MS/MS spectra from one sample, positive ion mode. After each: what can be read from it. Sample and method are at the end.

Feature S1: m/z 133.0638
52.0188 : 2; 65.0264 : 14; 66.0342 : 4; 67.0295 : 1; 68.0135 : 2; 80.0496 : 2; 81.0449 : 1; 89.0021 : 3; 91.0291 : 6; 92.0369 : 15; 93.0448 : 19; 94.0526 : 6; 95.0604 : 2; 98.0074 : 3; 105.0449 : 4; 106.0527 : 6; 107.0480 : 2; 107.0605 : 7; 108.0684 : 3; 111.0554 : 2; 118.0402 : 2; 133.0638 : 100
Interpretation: Losses from the precursor: HCN to 106.0527. Low-mass fragments fit 118.0402 C6H4N3+, 105.0449 C6H5N2+, 93.0448 C5H5N2+, 91.0291 C5H3N2+, 67.0295 C3H3N2+, 66.0342 C4H4N+. No confident formula. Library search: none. It comes off at 7.7 min.

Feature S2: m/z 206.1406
56.0500 : 12 [C3H6N+]; 70.0655 : 13 [C4H8N+]; 83.0605 : 14 [C4H7N2+]; 95.0605 : 28 [C5H7N2+]; 111.0919 : 12 [C6H11N2+ (C4H5N3 lost)]; 115.9645 : 29; 122.0714 : 18 [C6H8N3+ (C4H8N2 lost)]; 124.0873 : 25 [C6H10N3+ (C4H6N2 lost)]; 136.0873 : 16 [C7H10N3+ (C3H6N2 lost)]; 137.0826 : 100 [C6H9N4+ (C4H7N lost)]; 138.1028 : 15 [C7H12N3+ (C3H4N2 lost)]; 148.0872 : 18 [C8H10N3+ (C2H6N2 lost)]; 161.0824 : 27 [C8H9N4+ (C2H7N lost)]; 163.0980 : 20 [C8H11N4+ (C2H5N lost)]; 164.0933 : 25 [C7H10N5+ (C3H6 lost)]; 165.0771 : 25; 165.1138 : 32 [C8H13N4+ (C2H3N lost)]; 166.1091 : 18 [C7H12N5+ (C3H4 lost)]; 179.0930 : 43; 188.1061 : 17 [C10H12N4+•]; 191.1437 : 54; 206.1401 : 41 [C10H16N5+ (precursor)]
Interpretation: Ion formula probably C10H16N5+. (p = 0.68). It comes off at 7.7 min.

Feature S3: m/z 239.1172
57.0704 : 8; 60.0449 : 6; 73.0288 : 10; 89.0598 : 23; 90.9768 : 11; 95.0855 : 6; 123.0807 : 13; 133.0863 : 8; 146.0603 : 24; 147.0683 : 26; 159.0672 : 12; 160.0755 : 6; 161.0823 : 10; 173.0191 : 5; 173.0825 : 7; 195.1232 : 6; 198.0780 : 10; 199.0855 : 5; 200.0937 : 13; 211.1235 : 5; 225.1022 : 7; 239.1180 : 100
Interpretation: Ion formula probably C15H15N2O+. The call may need more than this one scan. It comes off at 7.7 min.

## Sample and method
Species: Homo sapiens
MS platform: Q Exactive
Preparation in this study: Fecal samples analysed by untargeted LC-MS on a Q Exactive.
Material: feces
Clinical group: inflammatory bowel disease
Dataset: IBD Stool Samples Metabolomics
Accession: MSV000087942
